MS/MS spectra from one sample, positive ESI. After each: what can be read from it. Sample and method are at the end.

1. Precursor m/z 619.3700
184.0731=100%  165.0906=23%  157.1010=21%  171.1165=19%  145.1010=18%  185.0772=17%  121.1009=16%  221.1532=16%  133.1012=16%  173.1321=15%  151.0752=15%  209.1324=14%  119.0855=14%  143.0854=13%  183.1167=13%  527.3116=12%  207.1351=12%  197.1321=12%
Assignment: Fragments with one fitting formula: 173.1321 C13H17+, 171.1165 C13H15+, 157.1010 C12H13+, 151.0752 C9H11O2+, 145.1010 C11H13+, 143.0854 C11H11+, 133.1012 C10H13+, 121.1009 C9H13+, 119.0855 C9H11+. Candidate ion formulas, none certain: C32H51N4O8+ 0.15. Retention 18.4 min.

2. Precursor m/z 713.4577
206.0658=100% [C7H12NO6+]  178.1226=41% [C11H16NO+]  188.0553=22% [C7H10NO5+]  161.0961=21% [C11H13O+]  160.0603=13% [C6H10NO4+]  170.0445=11% [C7H8NO4+]  82.0649=8% [C5H8N+]  160.1121=7% [C11H14N+]  126.0548=7% [C6H8NO2+]  196.1328=7% [C11H18NO2+]  104.1069=6% [C5H14NO+]  144.0652=6% [C6H10NO3+]  358.3092=6% [C24H40NO+]  142.0496=5% [C6H8NO3+]  294.2787=5% [C19H36NO+]  384.1663=5% [C18H26NO8+]  277.2529=5% [C19H33O+]  184.0725=5%
Assignment: Best ion formula, uncertain: C37H65N2O11+. Retention 18.6 min.

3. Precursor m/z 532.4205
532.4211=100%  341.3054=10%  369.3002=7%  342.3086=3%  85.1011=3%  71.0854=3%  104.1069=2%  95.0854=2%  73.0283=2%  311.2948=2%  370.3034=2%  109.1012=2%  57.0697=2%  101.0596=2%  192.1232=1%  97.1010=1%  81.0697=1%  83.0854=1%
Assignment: Candidate ion formulas, none certain: C29H58NO7+ 0.79. Assuming C29H58NO7+: main product ions: 369.3002 C22H41O4+, 341.3054 C21H41O3+, 311.2948 C20H39O2+, 192.1232 C8H18NO4+, 109.1012 C8H13+, 101.0596 C5H9O2+, 97.1010 C7H13+, 95.0854 C7H11+, 85.1011 C6H13+, 83.0854 C6H11+, 81.0697 C6H9+, 73.0283 C3H5O2+, 71.0854 C5H11+, 57.0697 C4H9+. Retention 18.6 min.

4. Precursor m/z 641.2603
554.2526=100% [C34H36NO6+]  519.2416=32% [C34H33NO4+•]  104.1069=31% [C5H14NO+]  555.2729=30% [C33H37N3O5+•]  481.2228=28%  581.2596=26%  467.2073=25%  509.2792=25% [C33H37N2O3+]  482.2299=25%  537.2508=24%  509.2310=22% [C33H33O5+]  563.2308=18%  520.2468=17%  539.2293=16% [C31H31N4O5+]  495.2402=16%  510.2720=16%  508.2233=14% [C31H30N3O4+]  582.2639=13%
Assignment: C35H37N4O8+; most likely C35H36N4O8 as [M+H]+. No structure assigned. This scan alone may not settle the call. Retention 18.6 min.

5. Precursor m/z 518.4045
104.1069=100% [C5H14NO+]  132.1021=26% [C6H14NO2+]  105.1101=7%  86.0963=3%
Assignment: [M+H]+ of C28H55NO7; a weak lead is LDGCC 18:0, CCCCCCCCCCCCCCCCCC(=O)OCC(O)COC(OCC[N+](C)(C)C)C(=O)[O-] or something close to it. Retention 18.6 min.
Ranked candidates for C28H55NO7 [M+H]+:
  LDGCC 18:0, CCCCCCCCCCCCCCCCCC(=O)OCC(O)COC(OCC[N+](C)(C)C)C(=O)[O-] 63%
  something else 37%

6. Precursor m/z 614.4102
73.0646=100% [C4H9O+]  145.0860=93% [C7H13O3+]  87.0439=17% [C4H7O2+]  146.0893=5%  74.0680=3%
Assignment: C29H60NO12+; most likely C29H56O12 as [M+NH4]+. No structure assigned. Retention 18.6 min.

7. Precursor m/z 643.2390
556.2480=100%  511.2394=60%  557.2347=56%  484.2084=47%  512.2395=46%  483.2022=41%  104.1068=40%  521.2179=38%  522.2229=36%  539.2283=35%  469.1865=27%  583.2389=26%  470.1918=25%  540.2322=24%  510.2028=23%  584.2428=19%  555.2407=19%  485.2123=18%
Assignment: Best ion formula, uncertain: C34H35N4O9+. This scan alone may not settle the call. Retention 18.7 min.

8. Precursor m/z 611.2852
538.2571=100%  567.3141=80%  539.2608=39%  568.3177=34%  465.2287=33% [C29H29N4O2+]  494.2675=29%  466.2337=25% [C26H32N3O5+]  565.2815=21% [C34H37N4O4+]  537.2495=18% [C32H33N4O4+]  421.2387=17% [C28H29N4+]  551.2650=15% [C33H35N4O4+]  451.2126=13%  495.2715=11%  479.2442=10% [C30H31N4O2+]  566.2847=10%  493.2602=9% [C31H33N4O2+]  569.3085=8%  422.2432=8%
Assignment: C35H39N4O6+; most likely C35H38N4O6 as [M+H]+. No structure assigned. Retention 18.8 min.

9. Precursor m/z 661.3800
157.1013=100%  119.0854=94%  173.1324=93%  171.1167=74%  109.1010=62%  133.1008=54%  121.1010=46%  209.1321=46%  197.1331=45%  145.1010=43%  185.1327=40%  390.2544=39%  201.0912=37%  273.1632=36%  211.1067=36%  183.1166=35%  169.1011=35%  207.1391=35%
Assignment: Fragments with one fitting formula: 173.1324 C13H17+, 171.1167 C13H15+, 169.1011 C13H13+, 157.1013 C12H13+, 145.1010 C11H13+, 133.1008 C10H13+, 121.1010 C9H13+, 119.0854 C9H11+, 109.1010 C8H13+. Retention 18.8 min.

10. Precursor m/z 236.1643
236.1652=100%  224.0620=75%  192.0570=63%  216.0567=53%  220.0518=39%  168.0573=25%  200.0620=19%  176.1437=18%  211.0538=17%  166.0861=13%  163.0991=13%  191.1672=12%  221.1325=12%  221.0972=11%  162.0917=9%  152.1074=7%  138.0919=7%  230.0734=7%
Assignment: Ion formula C14H22NO2+; adduct and structure open. This scan alone may not settle the call. Retention 18.9 min.

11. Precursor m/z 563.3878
133.1011=100% [C10H13+]  209.1314=32% [C16H17+]  173.1331=29% [C13H17+]  157.1015=21% [C12H13+]  171.1177=14% [C13H15+]  145.1017=14% [C11H13+]  123.0809=14% [C8H11O+]  507.3421=13%  119.0862=13% [C9H11+]  187.1482=12% [C14H19+]  195.1172=12% [C15H15+]  197.1332=12% [C15H17+]  390.2615=9%  408.7456=9%  221.1331=9% [C17H17+]  221.1552=8%  143.0867=8%  165.0921=8%
Assignment: Best ion formula, uncertain: C40H51O2+. Likely class: Prenol lipids. Retention 19.0 min.

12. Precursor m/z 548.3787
144.0655=100% [C6H10NO3+]  190.0709=66% [C7H12NO5+]  134.0811=66% [C5H12NO3+]  130.0497=63% [C5H8NO3+]  74.0599=19% [C3H8NO+]  116.0705=18% [C5H10NO2+]  282.1184=9% [C10H20NO8+]  98.0598=5% [C5H8NO+]  102.0546=5% [C4H8NO2+]  162.0756=5% [C6H12NO4+]  341.3064=4%  95.0855=4%
Assignment: Best ion formula, uncertain: C28H54NO9+. Retention 19.1 min.

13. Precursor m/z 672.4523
73.0646=100% [C4H9O+]  145.0860=82% [C7H13O3+]  87.0439=16% [C4H7O2+]  184.0736=10%  104.1069=6%
Assignment: C32H66NO13+; most likely C32H62O13 as [M+NH4]+. No structure assigned. Retention 19.2 min.

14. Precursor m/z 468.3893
89.0596=100%  133.0860=74%  177.1122=12%  283.1754=9% [C12H27O7+]  107.0701=8% [C4H11O3+]  239.1488=5% [C10H23O6+]  195.1227=4% [C8H19O5+]  71.0853=4%  151.0963=4%  87.0439=3%
Assignment: C24H54NO7+; most likely C24H50O7 as [M+NH4]+. No structure assigned. Likely class: Organooxygen compounds. Retention 19.2 min.
Ranked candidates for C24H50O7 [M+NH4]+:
  Hexaethylene glycol monododecyl ether, CCCCCCCCCCCCOCCOCCOCCOCCOCCOCCO 38%
  CCCCCCCCCCC(C)OCCOCCOCCOCCOCCOCCO (in silico) 5%
  something else 57%

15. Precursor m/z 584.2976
102.0548=100% [C4H8NO2+]  91.0540=79% [C7H7+]  93.0696=68% [C7H9+]  385.2735=58% [C25H37O3+]  79.0540=52% [C6H7+]  105.0697=51% [C8H9+]  119.0855=51% [C9H11+]  131.0854=50% [C10H11+]  81.0696=43% [C6H9+]  145.1010=41% [C11H13+]  95.0852=41% [C7H11+]  117.0699=39% [C9H9+]  107.0855=38% [C8H11+]  67.0541=37% [C5H7+]  133.1010=35% [C10H13+]  159.1173=22% [C12H15+]  121.1010=22% [C9H13+]  129.0700=19% [C10H9+]
Assignment: Best ion formula, uncertain: C29H47NO9P+. Retention 19.2 min.

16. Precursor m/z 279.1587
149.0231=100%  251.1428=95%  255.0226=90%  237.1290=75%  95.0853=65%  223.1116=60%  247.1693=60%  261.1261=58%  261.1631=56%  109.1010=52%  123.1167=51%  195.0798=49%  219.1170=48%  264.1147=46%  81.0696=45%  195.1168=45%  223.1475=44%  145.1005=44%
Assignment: Ion formula C16H23O4+; adduct and structure open. Retention 19.3 min.

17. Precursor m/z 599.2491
555.2757=100%  115.0863=86% [C5H11N2O+]  324.3260=45%  505.2236=40% [C31H29N4O3+]  537.2502=31% [C32H33N4O4+]  511.2712=25% [C31H35N4O3+]  70.0648=19% [C4H8N+]  527.2664=17% [C31H35N4O4+]  479.2456=14% [C32H33NO3+•]  116.0701=14% [C5H10NO2+]  325.3299=12%  555.1909=11%  338.2685=10%  483.2746=8% [C30H35N4O2+]  342.3379=8%  203.1431=8% [C14H19O+]  324.2521=8%  121.1010=7% [C9H13+]
Assignment: C33H35N4O7+; most likely C33H34N4O7 as [M+H]+. No structure assigned. Likely class: Tetrapyrroles and derivatives. This scan alone may not settle the call. Retention 19.3 min.

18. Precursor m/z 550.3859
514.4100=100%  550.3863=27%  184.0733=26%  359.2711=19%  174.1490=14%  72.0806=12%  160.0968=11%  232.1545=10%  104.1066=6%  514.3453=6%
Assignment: Best ion formula, uncertain: C28H57NO7P+. This spectrum alone may not be enough to confirm it. Retention 19.3 min.

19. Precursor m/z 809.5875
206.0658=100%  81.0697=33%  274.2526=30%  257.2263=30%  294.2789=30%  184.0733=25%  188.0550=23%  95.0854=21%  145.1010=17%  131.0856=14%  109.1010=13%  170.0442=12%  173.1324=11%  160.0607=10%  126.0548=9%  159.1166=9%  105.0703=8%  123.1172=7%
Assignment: Fragments with one fitting formula: 173.1324 C13H17+, 160.0607 C6H10NO4+, 159.1166 C12H15+, 145.1010 C11H13+, 131.0856 C10H11+, 126.0548 C6H8NO2+, 123.1172 C9H15+, 109.1010 C8H13+, 105.0703 C8H9+, 95.0854 C7H11+, 81.0697 C6H9+. Retention 19.3 min.

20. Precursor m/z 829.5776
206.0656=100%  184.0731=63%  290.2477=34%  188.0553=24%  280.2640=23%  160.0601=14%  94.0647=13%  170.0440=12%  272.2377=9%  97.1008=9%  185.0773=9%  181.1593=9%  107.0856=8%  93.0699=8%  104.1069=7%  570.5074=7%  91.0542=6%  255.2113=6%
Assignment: Fragments with one fitting formula: 160.0601 C6H10NO4+, 107.0856 C8H11+, 104.1069 C5H14NO+, 97.1008 C7H13+, 94.0647 C6H8N+, 93.0699 C7H9+, 91.0542 C7H7+. Retention 19.4 min.

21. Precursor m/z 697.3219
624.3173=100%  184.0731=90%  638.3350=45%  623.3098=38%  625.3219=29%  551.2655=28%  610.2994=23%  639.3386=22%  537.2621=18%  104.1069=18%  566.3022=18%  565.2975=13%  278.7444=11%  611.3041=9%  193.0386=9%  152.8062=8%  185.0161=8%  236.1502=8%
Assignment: Losses from the precursor: C6H10O4 to 551.2655. Fragments with one fitting formula: 104.1069 C5H14NO+. Possible markers: 104.1069 (choline). Retention 19.4 min.

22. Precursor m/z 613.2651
537.2493=100% [C32H33N4O4+]  569.2753=58% [C33H37N4O5+]  115.0864=35% [C5H11N2O+]  538.2529=34%  506.2309=26%  223.1115=24% [C16H15O+]  570.2781=21%  183.0573=11%  477.2305=10% [C32H31NO3+•]  70.0649=10% [C4H8N+]  507.2325=8%  338.2682=8%  585.2712=8% [C33H37N4O6+]  249.1039=8%  130.0860=8% [C6H12NO2+]  486.2251=7%  379.1830=7%  537.1824=7%
Assignment: Best ion formula, uncertain: C34H37N4O7+. Retention 19.5 min.

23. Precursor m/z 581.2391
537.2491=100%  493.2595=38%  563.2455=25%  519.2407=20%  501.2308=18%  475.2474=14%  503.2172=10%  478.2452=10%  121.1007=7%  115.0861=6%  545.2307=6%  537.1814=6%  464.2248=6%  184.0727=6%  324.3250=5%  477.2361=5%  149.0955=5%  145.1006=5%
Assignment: Losses from the precursor: CO2 to 537.2491. Fragments with one fitting formula: 121.1007 C9H13+, 115.0861 C5H11N2O+. Retention 19.6 min.

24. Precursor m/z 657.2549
570.2656=100%  526.2547=80%  571.2701=73%  483.2030=72% [C28H27N4O4+]  525.2499=63% [C31H33N4O4+]  484.2068=62% [C25H30N3O7+]  521.2335=62%  553.2626=55%  522.2226=55% [C28H32N3O7+]  440.2184=52% [C24H30N3O5+]  554.2661=52% [C33H36N3O5+]  439.2131=43% [C27H27N4O2+]  580.2483=26%  527.2750=25%  579.2437=24%  441.2234=22%  470.1929=21% [C24H28N3O7+]  510.2029=18% [C30H28N3O5+]
Assignment: C35H37N4O9+; most likely C35H36N4O9 as [M+H]+. No structure assigned. Likely class: Tetrapyrroles and derivatives. This scan alone may not settle the call. Retention 19.6 min.

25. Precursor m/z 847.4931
416.2517=100% [C21H35N3NaO4+]  525.3042=63%  417.2547=21%  380.1941=20% [C20H27N3NaO3+]  526.3076=17%  847.4940=14% [C44H68N6NaO9+ precursor]  702.3825=12% [C37H53N5NaO7+]  426.2356=12%  184.0731=12% [C10H11NNaO+]  563.3189=10%  636.3719=8% [C33H51N5NaO6+]  352.1994=8% [C19H27N3NaO2+]  345.1777=8%  564.3232=7%  253.1312=6% [C14H18N2NaO+]  674.3887=5%  279.1687=5%  703.3912=5% [C39H56N2NaO8+]
Assignment: C44H68N6NaO9+; most likely C44H68N6O9 as [M+Na]+. No structure assigned. Retention 19.6 min.

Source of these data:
Source given for the study: environmental samples
Mass spectrometer: Q Exactive
Preparation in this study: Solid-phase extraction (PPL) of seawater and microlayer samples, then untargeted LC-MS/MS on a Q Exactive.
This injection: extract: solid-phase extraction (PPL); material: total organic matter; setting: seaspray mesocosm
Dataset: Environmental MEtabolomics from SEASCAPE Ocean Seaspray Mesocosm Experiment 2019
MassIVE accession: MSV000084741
